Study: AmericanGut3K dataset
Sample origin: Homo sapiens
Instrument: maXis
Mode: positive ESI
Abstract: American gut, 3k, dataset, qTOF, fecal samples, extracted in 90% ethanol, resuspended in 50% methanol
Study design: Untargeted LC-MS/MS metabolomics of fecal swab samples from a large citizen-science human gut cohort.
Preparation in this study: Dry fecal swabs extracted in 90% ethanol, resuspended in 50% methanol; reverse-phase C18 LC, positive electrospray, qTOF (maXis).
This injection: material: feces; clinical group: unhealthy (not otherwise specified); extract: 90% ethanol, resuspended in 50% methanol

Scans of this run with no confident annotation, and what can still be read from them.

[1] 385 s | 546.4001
546.3997 | 100 C29H56NO8+ precursor
531.3760 | 6
530.3782 | 25
529.3734 | 86 C29H53O8+ (NH3 lost)
471.2942 | 14
469.3145 | 3
411.2737 | 6
404.2338 | 4
403.2331 | 14 C20H35O8+
351.2539 | 3
335.2608 | 6
292.2350 | 4
291.2304 | 15 C19H31O2+
248.2094 | 3
247.2055 | 12 C17H27O+
231.2096 | 9 C17H27+
209.1182 | 3
177.1116 | 10
175.1485 | 3
165.0891 | 9
149.1313 | 3
135.1176 | 3
133.0854 | 24
121.0644 | 8 C8H9O+
89.0584 | 18
85.1010 | 5 C6H13+
Interpretation: [M+NH4]+ of C29H52O8; a weak lead is CCCCCCCCCc1ccc(OCCOCCOCCOCCOCCOCCOCCO)cc1 or something close to it. (p = 0.52).
Structure candidates for C29H52O8 [M+NH4]+, most likely first: CCCCCCC(C)(C)c1ccc(OCCOCCOCCOCCOCCOCCOCCO)cc1 21%; CCCCCCCCCc1ccc(OCCOCCOCCOCCOCCOCCOCCO)cc1 12%; not listed 67%

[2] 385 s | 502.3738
502.3740 | 77 C27H52NO7+ precursor
500.3585 | 6
500.3158 | 4
487.3503 | 10
486.3516 | 27
485.3477 | 100 C27H49O7+ (NH3 lost)
360.2138 | 5
359.2066 | 48 C18H31O7+
315.1806 | 4 C16H27O6+
291.2308 | 21
271.1553 | 3
253.1409 | 4
248.2078 | 4
247.2082 | 18
209.1151 | 6
177.1099 | 8
165.0910 | 12 C10H13O2+
147.0795 | 5 C10H11O+
135.0793 | 4
133.0861 | 36
127.1493 | 5
123.0719 | 3
121.0630 | 18
119.0846 | 4
90.0621 | 3
89.0586 | 27
87.0420 | 4
85.0997 | 4
Interpretation: Likely formula C27H48O7 ([M+NH4]+, ion C27H52NO7+). (p = 0.87).
Structure candidates for C27H48O7 [M+NH4]+, most likely first: CCCCCCC(C)(C)c1ccc(OCCOCCOCCOCCOCCOCCO)cc1 13%; CCCCCCCCCc1ccc(OCCOCCOCCOCCOCCOCCO)cc1 12%; not listed 75%

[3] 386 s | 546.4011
546.4008 | 100 C29H56NO8+ precursor
544.3568 | 3
531.3824 | 5
530.3789 | 18
529.3735 | 71 C29H53O8+ (NH3 lost)
472.2994 | 4
471.2955 | 17
411.2738 | 9
403.2323 | 11 C20H35O8+
351.2518 | 6
335.2581 | 5
292.2334 | 4
291.2311 | 16 C19H31O2+
247.2050 | 13 C17H27O+
231.2121 | 10
221.1364 | 4
209.1175 | 3
177.1123 | 11
175.1487 | 3 C13H19+
165.0907 | 6 C10H13O2+
147.1155 | 4 C11H15+
133.0857 | 21
121.0650 | 7 C8H9O+
95.0842 | 3
89.0588 | 17
87.0429 | 3
85.0999 | 4
81.0695 | 3 C6H9+
Interpretation: [M+NH4]+ of C29H52O8; a weak lead is CCCCCCCCCc1ccc(OCCOCCOCCOCCOCCOCCOCCO)cc1 or something close to it. (p = 0.52).
Structure candidates for C29H52O8 [M+NH4]+, most likely first: CCCCCCC(C)(C)c1ccc(OCCOCCOCCOCCOCCOCCOCCO)cc1 21%; CCCCCCCCCc1ccc(OCCOCCOCCOCCOCCOCCOCCO)cc1 12%; not listed 67%

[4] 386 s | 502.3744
502.3748 | 60 C27H52NO7+ precursor
500.3757 | 4
500.3214 | 7
499.3626 | 4
487.3524 | 5
486.3482 | 22
485.3469 | 100 C27H49O7+ (NH3 lost)
360.2051 | 6
359.2042 | 35 C18H31O7+
335.2587 | 5
292.2343 | 4
291.2329 | 13
265.1641 | 3
248.2106 | 3
247.2052 | 23 C17H27O+
209.1147 | 6
177.1083 | 7
165.0907 | 15 C10H13O2+
149.0953 | 3
133.0845 | 22
121.0631 | 11
89.0594 | 18
87.0440 | 4
85.0996 | 10
Interpretation: Ion formula probably C27H52NO7+. A better scan would help confirm this. (p = 0.82).
Structure candidates for C27H48O7 [M+NH4]+, most likely first: CCCCCCCCCc1ccc(OCCOCCOCCOCCOCCOCCO)cc1 27%; CCCCCCCCCc1ccccc1OCCOCCOCCOCCOCCOCCO 21%; not listed 52%

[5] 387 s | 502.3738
502.3748 | 55 C27H52NO7+ precursor
500.3573 | 5
499.3586 | 4
487.3482 | 4
486.3478 | 23
485.3482 | 100 C27H49O7+ (NH3 lost)
379.2793 | 4
360.2106 | 7
359.2061 | 49 C18H31O7+
335.2593 | 5
292.2326 | 4
291.2316 | 18
273.2232 | 3
248.2059 | 4
247.2053 | 12 C17H27O+
221.1383 | 9
209.1167 | 9 C12H17O3+
177.1119 | 15
165.0892 | 11
149.0965 | 5 C10H13O+
147.0792 | 5 C10H11O+
134.0875 | 3
133.0864 | 33
121.0646 | 16 C8H9O+
90.0648 | 4
89.0595 | 24
87.0415 | 4
85.1005 | 12 C6H13+
Interpretation: Likely formula C27H48O7 ([M+NH4]+, ion C27H52NO7+). Class: Benzene and substituted derivatives. (p = 0.86).
Structure candidates for C27H48O7 [M+NH4]+, most likely first: CCCCCCC(C)(C)c1ccc(OCCOCCOCCOCCOCCOCCO)cc1 13%; CCCCCCCCCc1ccc(OCCOCCOCCOCCOCCOCCO)cc1 12%; not listed 75%

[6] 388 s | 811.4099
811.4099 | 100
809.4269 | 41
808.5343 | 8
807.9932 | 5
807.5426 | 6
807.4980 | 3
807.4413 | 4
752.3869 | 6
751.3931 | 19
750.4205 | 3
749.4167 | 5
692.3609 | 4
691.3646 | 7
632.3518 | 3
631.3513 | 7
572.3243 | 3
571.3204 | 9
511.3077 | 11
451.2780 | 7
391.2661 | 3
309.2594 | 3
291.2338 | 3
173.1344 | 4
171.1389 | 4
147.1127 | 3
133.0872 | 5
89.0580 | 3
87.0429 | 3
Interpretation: Ion formula probably C39H64NaO16+. A better scan would help confirm this.

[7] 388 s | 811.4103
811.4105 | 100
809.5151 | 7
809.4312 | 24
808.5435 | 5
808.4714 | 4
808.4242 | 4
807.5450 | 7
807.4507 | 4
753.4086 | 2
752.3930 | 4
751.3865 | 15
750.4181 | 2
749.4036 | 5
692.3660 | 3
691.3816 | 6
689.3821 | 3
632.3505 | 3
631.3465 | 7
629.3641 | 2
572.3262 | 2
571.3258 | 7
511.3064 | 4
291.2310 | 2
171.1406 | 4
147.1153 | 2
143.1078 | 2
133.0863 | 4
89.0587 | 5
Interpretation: Ion formula probably C41H63O16+. A better scan would help confirm this.

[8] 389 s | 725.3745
725.3734 | 100 C35H58NaO14+ precursor
723.5032 | 6
723.3920 | 34
722.5057 | 15
722.4260 | 4
721.4401 | 2
705.4828 | 3
666.3540 | 10 C33H55NaO12+•
665.3499 | 20 C33H54NaO12+ (C2H4O2 lost)
664.3724 | 3
663.3739 | 11 C34H56NaO11+ (CH2O3 lost)
605.3308 | 7
604.3539 | 3
545.3094 | 9 C29H46NaO8+
543.3314 | 4
485.2864 | 10 C27H42NaO6+
483.2731 | 3 C27H40NaO6+
426.2682 | 3
425.2635 | 3 C25H38NaO4+
325.2700 | 4 C18H38NaO3+
291.2296 | 3
227.1970 | 4
177.1107 | 5
143.0855 | 3 C11H11+
133.0870 | 7
121.0631 | 3 C6H10NaO+
89.0590 | 11 C4H9O2+
87.0435 | 3 C4H7O2+
Interpretation: Ion formula probably C35H58NaO14+. A better scan would help confirm this. (p = 0.67)

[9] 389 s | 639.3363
639.3350 | 100 C31H52NaO12+ precursor
637.3583 | 30
636.5077 | 3
636.4607 | 5
636.3948 | 6
580.3116 | 7
579.3150 | 27
578.3362 | 5
577.3396 | 8
519.2910 | 11
517.3075 | 5
459.2707 | 8 C25H40NaO6+
457.2925 | 3
399.2509 | 6 C23H36NaO4+
397.2699 | 3 C24H38NaO3+
339.2272 | 3 C21H32NaO2+
253.2173 | 3 C16H29O2+
227.1999 | 11 C14H27O2+
187.1464 | 5
177.1055 | 4
149.1308 | 4
147.1147 | 3
145.1017 | 4 C11H13+
144.0768 | 5
133.0860 | 8
131.0711 | 3
121.0988 | 3
89.0590 | 9 C4H9O2+
Interpretation: Ion formula probably C31H52NaO12+. A better scan would help confirm this. (p = 0.79)

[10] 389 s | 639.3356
639.3342 | 100 C31H52NaO12+ precursor
637.3576 | 34
636.3932 | 4
632.9250 | 4
580.3182 | 9
579.3167 | 23 C31H47O10+ (H5NaO2 lost)
578.3380 | 4
577.3333 | 12 C30H50NaO9+ (CH2O3 lost)
520.2887 | 5 C25H44O11+•
519.2948 | 12
517.3102 | 5 C28H46NaO7+
460.2762 | 5 C25H41NaO6+•
459.2700 | 9 C25H40NaO6+
399.2509 | 7 C23H36NaO4+
339.2349 | 3 C16H35O7+
325.2717 | 4
275.2402 | 3
257.2256 | 5 C19H29+
247.2032 | 3 C15H28NaO+
242.2860 | 5
227.2001 | 15 C14H27O2+
201.1630 | 3 C15H21+
159.1190 | 4
145.1018 | 4 C11H13+
133.0851 | 9
131.0671 | 4
121.1012 | 5 C9H13+
89.0597 | 9 C4H9O2+
Interpretation: Ion formula probably C31H52NaO12+. A better scan would help confirm this. (p = 0.79)

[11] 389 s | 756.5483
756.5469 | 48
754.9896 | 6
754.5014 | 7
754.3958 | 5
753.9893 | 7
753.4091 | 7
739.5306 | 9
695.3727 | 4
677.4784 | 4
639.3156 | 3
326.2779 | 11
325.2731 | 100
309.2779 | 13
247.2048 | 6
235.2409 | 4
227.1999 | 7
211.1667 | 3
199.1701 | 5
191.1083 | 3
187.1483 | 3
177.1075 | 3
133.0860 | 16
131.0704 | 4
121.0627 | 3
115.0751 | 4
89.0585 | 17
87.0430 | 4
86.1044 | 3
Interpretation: Fragments with one fitting formula: 89.0585 C4H9O2+. Possible markers: 89.0585 (polyethylene glycol unit). Formula candidates: C38H78NO13+ 0.11. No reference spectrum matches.

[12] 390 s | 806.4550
806.4515 | 90 C39H68NO16+ precursor
804.4892 | 39
803.9987 | 31
803.5140 | 29
803.0370 | 50
751.3890 | 100
749.4002 | 50
730.4085 | 37 C37H62O14+•
729.4052 | 73 C37H61O14+ (C2H7NO2 lost)
691.3649 | 41 C37H55O12+
667.4034 | 30 C36H59O11+
631.3478 | 33
609.3629 | 42 C33H53O10+
571.3219 | 40
511.3041 | 55
489.3193 | 47 C29H45O6+
429.2979 | 32 C27H41O4+
369.2751 | 54
310.2640 | 37 C23H34+•
309.2593 | 65
247.2044 | 40 C17H27O+
227.1992 | 29 C14H27O2+
227.1757 | 36
199.1477 | 42 C15H19+
159.1166 | 31 C12H15+
133.0862 | 38
131.0851 | 29 C10H11+
89.0587 | 37 C4H9O2+
Interpretation: Ion formula probably C39H68NO16+. A better scan would help confirm this. (p = 0.78)

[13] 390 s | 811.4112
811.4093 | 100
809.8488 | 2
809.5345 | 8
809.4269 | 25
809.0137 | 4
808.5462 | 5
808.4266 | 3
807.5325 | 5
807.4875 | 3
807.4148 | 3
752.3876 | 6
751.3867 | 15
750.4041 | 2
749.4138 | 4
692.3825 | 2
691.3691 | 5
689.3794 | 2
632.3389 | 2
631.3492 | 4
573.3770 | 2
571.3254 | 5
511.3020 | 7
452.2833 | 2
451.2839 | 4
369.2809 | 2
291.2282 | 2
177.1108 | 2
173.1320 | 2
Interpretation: Ion formula probably C39H64NaO16+. A better scan would help confirm this.

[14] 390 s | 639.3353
639.3356 | 100 C31H52NaO12+ precursor
637.3521 | 26
636.3839 | 3
581.3233 | 4
580.3224 | 6
579.3140 | 19
577.3320 | 5 C30H50NaO9+ (CH2O3 lost)
521.3475 | 2 C30H49O7+
520.2944 | 4
519.2903 | 12 C27H44NaO8+
517.3028 | 3 C26H45O10+
460.2718 | 3
459.2689 | 7 C25H40NaO6+
399.2520 | 4 C23H36NaO4+
339.2246 | 2
325.2703 | 3 C18H38NaO3+
257.2272 | 6 C19H29+
247.2024 | 2 C15H28NaO+
227.1989 | 5 C14H27O2+
177.1119 | 5
175.1448 | 2
173.1350 | 2
161.1268 | 3
159.1189 | 4
147.1122 | 3
145.1007 | 2 C11H13+
133.1044 | 2
89.0584 | 5
Interpretation: Ion formula probably C31H52NaO12+. A better scan would help confirm this. (p = 0.79)

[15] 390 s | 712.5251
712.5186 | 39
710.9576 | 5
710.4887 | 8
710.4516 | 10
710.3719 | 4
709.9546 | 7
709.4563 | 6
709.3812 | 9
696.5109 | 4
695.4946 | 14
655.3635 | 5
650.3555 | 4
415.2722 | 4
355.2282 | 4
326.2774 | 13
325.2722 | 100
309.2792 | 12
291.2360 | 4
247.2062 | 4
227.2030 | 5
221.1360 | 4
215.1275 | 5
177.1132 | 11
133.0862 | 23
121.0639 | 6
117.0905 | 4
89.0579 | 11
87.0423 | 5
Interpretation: Mass differences fit NH3 to 695.4946. Formula: undetermined. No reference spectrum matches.

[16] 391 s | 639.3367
639.3360 | 100 C31H52NaO12+ precursor
637.3562 | 25
636.3831 | 2
636.3417 | 2
632.9183 | 2
581.3154 | 2
580.3124 | 5
579.3162 | 19
577.3351 | 4 C30H50NaO9+ (CH2O3 lost)
520.2919 | 4
519.2943 | 11
517.3154 | 2
459.2667 | 3
399.2509 | 4 C23H36NaO4+
291.2344 | 2
257.2230 | 3
253.2142 | 2
227.1997 | 5 C14H27O2+
187.1471 | 3 C14H19+
177.1116 | 4
175.1474 | 2 C13H19+
133.0850 | 5
131.0845 | 2 C10H11+
121.1004 | 2 C9H13+
119.0895 | 2
105.0674 | 2
89.0591 | 4 C4H9O2+
81.0706 | 2 C6H9+
Interpretation: Ion formula probably C31H52NaO12+. A better scan would help confirm this. (p = 0.79)

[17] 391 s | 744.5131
744.5113 | 75 C36H74NO14+ precursor
742.4744 | 20
741.9521 | 14
741.4435 | 28
723.5294 | 5
609.3917 | 4
602.7628 | 4
441.3128 | 4
377.7571 | 4
326.2667 | 6 C19H36NO3+
291.2305 | 5 C19H31O2+
247.2052 | 7 C17H27O+
241.2171 | 15 C15H29O2+
228.2070 | 4
227.2000 | 29 C14H27O2+
177.1161 | 9
177.1003 | 5
172.1397 | 12
171.1380 | 100 C10H19O2+
144.1113 | 11
143.1061 | 65 C8H15O2+
133.0851 | 18
103.0387 | 4 C4H7O3+
97.0614 | 4
95.0847 | 5 C7H11+
89.0583 | 19
87.0442 | 7 C4H7O2+
81.0706 | 4 C6H9+
Interpretation: [M+NH4]+ of C36H70O14; a weak lead is CCCCCCCC(=O)OCCOCCOCCOCCOCCOCCOCCOCCOCCOCCOCCOC(=O)CCCCC or something close to it. (p = 0.50).
Structure candidates for C36H70O14 [M+NH4]+, most likely first: CCCCCCCC(=O)OCCOCCOCCOCCOCCOCCOCCOCCOCCOCCOCCOC(=O)CCCCC 19%; CCCCCC(=O)OCCOCCOCCOCCOCCOCCOCCOCCOCCOCCOCCOC(=O)C(CC)CCCC 15%; not listed 66%

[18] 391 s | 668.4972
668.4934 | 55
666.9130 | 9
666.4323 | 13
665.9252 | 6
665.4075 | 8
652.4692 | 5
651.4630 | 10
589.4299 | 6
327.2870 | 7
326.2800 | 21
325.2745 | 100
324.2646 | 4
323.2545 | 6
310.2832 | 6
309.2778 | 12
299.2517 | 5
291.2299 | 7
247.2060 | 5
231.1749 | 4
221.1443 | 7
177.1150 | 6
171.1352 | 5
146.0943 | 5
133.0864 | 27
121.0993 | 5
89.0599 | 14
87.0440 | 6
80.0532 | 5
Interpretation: Fragments with one fitting formula: 89.0599 C4H9O2+, 87.0440 C4H7O2+. Formula: undetermined. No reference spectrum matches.

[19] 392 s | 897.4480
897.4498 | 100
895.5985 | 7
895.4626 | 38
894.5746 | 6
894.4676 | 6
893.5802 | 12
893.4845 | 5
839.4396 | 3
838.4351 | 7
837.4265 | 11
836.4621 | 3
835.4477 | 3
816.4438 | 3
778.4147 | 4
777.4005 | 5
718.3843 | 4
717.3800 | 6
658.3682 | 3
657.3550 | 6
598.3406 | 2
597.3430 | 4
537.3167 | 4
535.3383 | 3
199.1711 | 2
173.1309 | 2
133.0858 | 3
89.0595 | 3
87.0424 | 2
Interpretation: Ion formula probably C43H70NaO18+. A better scan would help confirm this.
